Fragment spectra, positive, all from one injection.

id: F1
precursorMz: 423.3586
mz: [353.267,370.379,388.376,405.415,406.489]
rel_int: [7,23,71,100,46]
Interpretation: Tentative composition C25H47N2O3+. This scan alone may not settle the call. Much of the strong signal is not assigned to this ion. Retention time: 86.5 min. Collision energy 35.

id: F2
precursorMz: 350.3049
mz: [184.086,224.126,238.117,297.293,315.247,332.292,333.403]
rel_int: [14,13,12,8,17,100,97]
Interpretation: Tentative composition C22H40NO2+. Much of the strong signal is not assigned to this ion. Retention time: 87.7 min. Collision energy 35.

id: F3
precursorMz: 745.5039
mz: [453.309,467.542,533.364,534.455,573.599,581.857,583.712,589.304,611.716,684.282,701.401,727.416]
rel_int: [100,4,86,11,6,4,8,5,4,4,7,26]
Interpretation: Candidate ion formulas, none certain: C39H75N2O7P2+ (40% of fragment height). Retention time: 88.5 min. Collision energy 35.

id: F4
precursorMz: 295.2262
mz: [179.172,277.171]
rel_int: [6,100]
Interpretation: Tentative composition C18H31O3+. This scan alone may not settle the call. Much of the strong signal is not assigned to this ion. Retention time: 90.4 min. Collision energy 35.

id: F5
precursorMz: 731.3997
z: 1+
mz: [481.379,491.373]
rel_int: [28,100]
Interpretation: Tentative composition C38H60NaO12+. This scan alone may not settle the call. Confidence 0.72. Retention time: 90.8 min. Collision energy 35.
Annotated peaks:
- 491.373 C30H51O5+

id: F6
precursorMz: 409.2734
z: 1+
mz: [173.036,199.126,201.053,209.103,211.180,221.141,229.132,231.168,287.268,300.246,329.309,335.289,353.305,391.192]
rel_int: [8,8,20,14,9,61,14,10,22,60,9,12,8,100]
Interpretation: Tentative composition C27H37O3+. Much of the strong signal is not assigned to this ion. Retention time: 98.2 min. Collision energy 35.

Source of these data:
Listed for the study as a whole: Petroselinum crispum, blank sample
Instrument: LTQ-FT (Thermo Fisher Scientific)
Run details: tissue: shoot; cultivar: Paramount; organism: Petroselinum crispum; treatment: cultivation shelf grown, 15N labeled
Title: LC-MS analysis of parsley
